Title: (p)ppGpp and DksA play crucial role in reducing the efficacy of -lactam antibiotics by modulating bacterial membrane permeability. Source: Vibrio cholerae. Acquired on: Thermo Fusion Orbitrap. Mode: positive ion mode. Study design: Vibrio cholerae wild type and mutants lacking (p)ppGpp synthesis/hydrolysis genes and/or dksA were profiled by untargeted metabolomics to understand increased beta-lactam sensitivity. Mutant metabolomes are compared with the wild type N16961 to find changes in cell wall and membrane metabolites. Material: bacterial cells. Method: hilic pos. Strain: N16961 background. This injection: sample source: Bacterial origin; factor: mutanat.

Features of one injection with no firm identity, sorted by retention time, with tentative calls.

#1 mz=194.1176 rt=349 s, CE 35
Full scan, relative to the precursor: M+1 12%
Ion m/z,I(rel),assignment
58.0656,295,C3H8N+
59.0495,86,C3H7O+
77.9564,52,
90.9228,42,
102.0553,46,C4H8NO2+ (C7H8 lost)
107.0497,537,C7H7O+ (C4H9NO lost)
135.0446,999,C8H7O2+ (C3H9N lost)
151.0252,43,
194.1184,745,C11H16NO2+ precursor
Call: C11H16NO2+; most likely C11H16NO2 as [M]+. No structure assigned. Confidence 0.86.
Candidates for C11H16NO2 [M]+, with the chance of each: (4-carboxyphenyl)methyl-trimethylazanium, C[N+](C)(C)Cc1ccc(C(=O)O)cc1 (0.56) | (3-carboxyphenyl)methyl-trimethylazanium, C[N+](C)(C)Cc1cccc(C(=O)O)c1 (0.06) | not listed (0.38)

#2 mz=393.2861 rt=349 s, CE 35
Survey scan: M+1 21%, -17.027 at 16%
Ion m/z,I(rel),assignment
112.8963,129,
302.1879,54,
376.2610,999,C21H34N3O3+ (NH3 lost)
Call: [M+NH4]+ of C21H33N3O3; a weak lead is CC(C)(C)C(=O)Nc1cc(NC(=O)C(C)(C)C)cc(NC(=O)C(C)(C)C)c1 or something close to it. Confidence 0.51.
Candidates for C21H33N3O3 [M+NH4]+, with the chance of each: CC(C)(C)C(=O)Nc1cc(NC(=O)C(C)(C)C)cc(NC(=O)C(C)(C)C)c1 (0.36) | not listed (0.64)

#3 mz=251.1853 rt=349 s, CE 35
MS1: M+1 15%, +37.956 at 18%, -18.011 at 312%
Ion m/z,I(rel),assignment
57.0337,176,C3H5O+
59.0495,999,C3H7O+
64.0359,59,
74.9969,54,
117.0914,69,C6H13O2+
124.8597,58,
204.2284,53,
Call: [M+H]+ of C12H26O5; a weak lead is Tetrapropylene glycol, CC(O)COC(C)COC(C)COC(C)CO or something close to it. Confidence 0.51.
Candidates for C12H26O5 [M+H]+, with the chance of each: Tetrapropylene glycol, CC(O)COC(C)COC(C)COC(C)CO (0.38) | CC(O)COCC(C)OC(C)COCC(C)O (0.07) | 1-[2-[2-(2-hydroxypropoxy)propoxy]propoxy]propan-2-ol, CC(O)COCC(C)OCC(C)OCC(C)O (0.06) | 3-[3-[3-(3-hydroxypropoxy)propoxy]propoxy]propan-1-ol, OCCCOCCCOCCCOCCCO (0.04) | not listed (0.45)

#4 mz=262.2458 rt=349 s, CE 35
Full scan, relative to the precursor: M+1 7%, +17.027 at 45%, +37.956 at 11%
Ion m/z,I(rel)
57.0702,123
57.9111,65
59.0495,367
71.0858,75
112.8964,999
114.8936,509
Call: Composition C15H33O3+; not identified further. What was isolated is the M+1 isotope of that ion.

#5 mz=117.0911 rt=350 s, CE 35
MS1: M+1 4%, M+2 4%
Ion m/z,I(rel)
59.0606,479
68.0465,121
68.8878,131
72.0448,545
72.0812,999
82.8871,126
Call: Tentative composition C6H13O2+. Possibly formed in the source. Some main peaks are unassigned, so the spectrum may be mixed.

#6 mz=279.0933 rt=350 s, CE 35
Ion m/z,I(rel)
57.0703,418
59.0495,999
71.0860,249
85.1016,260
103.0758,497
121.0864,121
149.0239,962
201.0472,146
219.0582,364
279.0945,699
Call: Tentative composition C18H16OP+. The spectrum may be mixed.

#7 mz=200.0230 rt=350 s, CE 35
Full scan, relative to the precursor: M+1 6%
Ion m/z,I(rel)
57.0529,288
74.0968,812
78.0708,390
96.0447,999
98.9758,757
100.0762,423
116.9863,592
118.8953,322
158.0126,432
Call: Likely inorganic or metal-containing ion. This scan alone may not settle the call. Confidence 0.78.

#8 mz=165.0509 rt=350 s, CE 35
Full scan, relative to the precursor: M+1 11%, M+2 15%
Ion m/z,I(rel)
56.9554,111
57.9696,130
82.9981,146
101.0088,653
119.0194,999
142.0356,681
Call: Probably not a sample metabolite as such: magnesium adduct ion, MgC6H9N2O2+. Confidence 0.65.
